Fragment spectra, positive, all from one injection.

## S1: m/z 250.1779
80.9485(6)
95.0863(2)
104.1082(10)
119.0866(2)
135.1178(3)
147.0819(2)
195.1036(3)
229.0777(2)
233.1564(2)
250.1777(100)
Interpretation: Ion formula C13H25NNaO2+; adduct and structure open. This ion alone may not settle the call. It comes off at 4.1 min.

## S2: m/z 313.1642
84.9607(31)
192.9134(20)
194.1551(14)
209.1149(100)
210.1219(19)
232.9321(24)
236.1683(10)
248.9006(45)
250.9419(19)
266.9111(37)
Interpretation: No confident formula. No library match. It comes off at 4.1 min.

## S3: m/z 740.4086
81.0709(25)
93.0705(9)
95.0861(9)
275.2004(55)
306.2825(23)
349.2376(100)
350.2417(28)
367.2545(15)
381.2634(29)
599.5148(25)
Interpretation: Ion C34H62NO16+, likely [M+NH4]+ of C34H58O16; structure open. It comes off at 4.1 min.
Assigned peaks: 381.2634 C22H37O5+ | 349.2376 C21H33O4+ | 275.2004 C18H27O2+ | 95.0861 C7H11+ | 93.0705 C7H9+ | 81.0709 C6H9+

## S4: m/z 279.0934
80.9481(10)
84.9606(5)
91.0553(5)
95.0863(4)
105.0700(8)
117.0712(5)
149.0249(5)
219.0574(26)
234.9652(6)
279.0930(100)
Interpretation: Tentative composition C18H16OP+. It comes off at 4.1 min.

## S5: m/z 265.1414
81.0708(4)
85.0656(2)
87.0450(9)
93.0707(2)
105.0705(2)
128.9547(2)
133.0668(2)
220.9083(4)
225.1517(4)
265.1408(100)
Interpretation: Low-mass fragments fit 93.0707 C7H9+, 85.0656 C5H9O+. No confident formula. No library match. It comes off at 4.2 min.

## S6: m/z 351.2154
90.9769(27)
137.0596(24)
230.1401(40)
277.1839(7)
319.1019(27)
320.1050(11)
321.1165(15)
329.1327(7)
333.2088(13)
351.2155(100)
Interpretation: Ion formula C20H31O5+; adduct and structure open. This scan alone may not settle the call. It comes off at 4.2 min.

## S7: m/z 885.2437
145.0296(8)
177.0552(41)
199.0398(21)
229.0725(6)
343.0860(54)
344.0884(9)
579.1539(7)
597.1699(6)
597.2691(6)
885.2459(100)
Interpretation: [M+Na]+ of C40H46O21; a weak lead is COc1cc(C=CC(=O)OCC2OC(COC(C)=O)(OC3OC(COC(C)=O)C(O)C(OC(C)=O)C3OC(C)=O)C(OC(=O)C=Cc3ccc(O)c(OC)c3)C2O)ccc1O or something close to it. It comes off at 4.2 min.
Assigned peaks: 885.2459 C40H46NaO21+ (precursor) | 199.0398 C12H7O3+ | 177.0552 C10H9O3+
Structure candidates for C40H46O21 [M+Na]+, most likely first: 30% COc1cc(C=CC(=O)OCC2OC(COC(C)=O)(OC3OC(COC(C)=O)C(OC(C)=O)C(O)C3OC(C)=O)C(OC(=O)C=Cc3ccc(O)c(OC)c3)C2O)ccc1O | 19% COc1cc(C=CC(=O)OCC2OC(COC(C)=O)(OC3OC(COC(C)=O)C(O)C(OC(C)=O)C3OC(C)=O)C(OC(=O)C=Cc3ccc(O)c(OC)c3)C2O)ccc1O | 12% COc1cc(C=CC(=O)OCC2OC(COC(C)=O)(OC3OC(COC(C)=O)C(OC(C)=O)C(OC(C)=O)C3O)C(OC(=O)C=Cc3ccc(O)c(OC)c3)C2O)ccc1O | 6% COc1cc(C=CC(=O)OCC2OC(CO)(OC3OC(COC(C)=O)C(OC(C)=O)C(OC(C)=O)C3OC(C)=O)C(OC(=O)C=Cc3ccc(O)c(OC)c3)C2O)ccc1O | 33% something else

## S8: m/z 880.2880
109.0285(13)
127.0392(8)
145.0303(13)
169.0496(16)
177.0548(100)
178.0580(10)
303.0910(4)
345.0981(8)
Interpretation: [M+NH4]+ of C40H46O21; a weak lead is COc1cc(C=CC(=O)OCC2OC(COC(C)=O)(OC3OC(COC(C)=O)C(O)C(OC(C)=O)C3OC(C)=O)C(OC(=O)C=Cc3ccc(O)c(OC)c3)C2O)ccc1O or something close to it. Class: Carboxylic acids and derivatives. It comes off at 4.2 min.
Assigned peaks: 345.0981 C18H17O7+ | 303.0910 C9H19O11+ | 177.0548 C10H9O3+ | 169.0496 C8H9O4+ | 127.0392 C6H7O3+ | 109.0285 C6H5O2+
Structure candidates for C40H46O21 [M+NH4]+, most likely first: 30% COc1cc(C=CC(=O)OCC2OC(COC(C)=O)(OC3OC(COC(C)=O)C(OC(C)=O)C(O)C3OC(C)=O)C(OC(=O)C=Cc3ccc(O)c(OC)c3)C2O)ccc1O | 19% COc1cc(C=CC(=O)OCC2OC(COC(C)=O)(OC3OC(COC(C)=O)C(O)C(OC(C)=O)C3OC(C)=O)C(OC(=O)C=Cc3ccc(O)c(OC)c3)C2O)ccc1O | 9% COc1cc(C=CC(=O)OCC2OC(COC(C)=O)(OC3OC(COC(C)=O)C(OC(C)=O)C(OC(C)=O)C3O)C(OC(=O)C=Cc3ccc(O)c(OC)c3)C2O)ccc1O | 42% something else

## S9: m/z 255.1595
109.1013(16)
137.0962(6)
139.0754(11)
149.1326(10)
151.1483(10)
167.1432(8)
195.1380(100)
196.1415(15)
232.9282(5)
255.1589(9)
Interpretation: Ion C14H23O4+, likely [M+H]+ of C14H22O4; structure open. It comes off at 4.2 min.
Assigned peaks: 255.1589 C14H23O4+ (precursor) | 195.1380 C12H19O2+ (C2H4O2 lost) | 167.1432 C11H19O+ (C3H4O3 lost) | 151.1483 C11H19+ | 149.1326 C11H17+ | 139.0754 C8H11O2+ | 137.0962 C9H13O+ | 109.1013 C8H13+

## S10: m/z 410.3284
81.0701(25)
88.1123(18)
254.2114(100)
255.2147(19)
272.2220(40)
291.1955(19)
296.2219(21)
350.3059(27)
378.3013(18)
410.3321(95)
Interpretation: Precursor loses CH4O to 378.3013, C2H4O2 to 350.3059. Low-mass fragments fit 88.1123 C5H14N+, 81.0701 C6H9+. Candidate ion formulas, none certain: C24H44NO4+, score 0.28. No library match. It comes off at 4.2 min.

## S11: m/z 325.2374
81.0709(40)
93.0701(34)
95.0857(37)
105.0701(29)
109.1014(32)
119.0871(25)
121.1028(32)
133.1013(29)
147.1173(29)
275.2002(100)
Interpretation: Ion formula C19H33O4+; adduct and structure open. This scan alone may not settle the call. It comes off at 4.2 min.
Assigned peaks: 275.2002 C18H27O2+ (CH6O2 lost) | 147.1173 C11H15+ | 133.1013 C10H13+ | 109.1014 C8H13+ | 105.0701 C8H9+ | 95.0857 C7H11+ | 93.0701 C7H9+ | 81.0709 C6H9+

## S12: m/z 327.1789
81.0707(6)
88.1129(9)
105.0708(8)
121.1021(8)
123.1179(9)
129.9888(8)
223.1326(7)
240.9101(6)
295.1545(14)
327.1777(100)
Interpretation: Ion formula C15H28NaO6+; adduct and structure open. This scan alone may not settle the call. It comes off at 4.2 min.

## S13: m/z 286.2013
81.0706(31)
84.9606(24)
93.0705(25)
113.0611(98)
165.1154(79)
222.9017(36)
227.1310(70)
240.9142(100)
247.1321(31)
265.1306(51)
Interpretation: Tentative composition C15H28NO4+. Some main peaks are unassigned, so the spectrum may be mixed. It comes off at 4.2 min.

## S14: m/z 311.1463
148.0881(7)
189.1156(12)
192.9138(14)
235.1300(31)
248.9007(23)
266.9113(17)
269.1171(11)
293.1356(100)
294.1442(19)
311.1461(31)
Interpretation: Ion C14H24NaO6+, likely [M+Na]+ of C14H24O6; structure open. It comes off at 4.3 min.
Assigned peaks: 311.1461 C14H24NaO6+ (precursor) | 293.1356 C14H22NaO5+ (H2O lost) | 235.1300 C12H20NaO3+ (C2H4O3 lost)

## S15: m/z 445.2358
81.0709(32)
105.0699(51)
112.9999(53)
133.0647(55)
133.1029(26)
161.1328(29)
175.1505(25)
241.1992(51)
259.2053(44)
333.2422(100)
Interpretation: Low-mass fragments fit 161.1328 C12H17+, 105.0699 C8H9+. No confident formula. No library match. It comes off at 4.3 min.

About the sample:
Organism: Zea mays with Bacillus subtilis
Acquired on: Q-Exactive
Preparation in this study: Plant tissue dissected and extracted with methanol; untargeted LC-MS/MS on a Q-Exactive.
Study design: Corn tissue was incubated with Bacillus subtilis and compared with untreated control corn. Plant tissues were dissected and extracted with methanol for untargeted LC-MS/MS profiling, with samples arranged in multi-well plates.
Extract: methanol
Treatment: Bacillus subtilis inoculation
Material: corn plant tissue
Study: Corn-Bacillus Interaction V
Keywords: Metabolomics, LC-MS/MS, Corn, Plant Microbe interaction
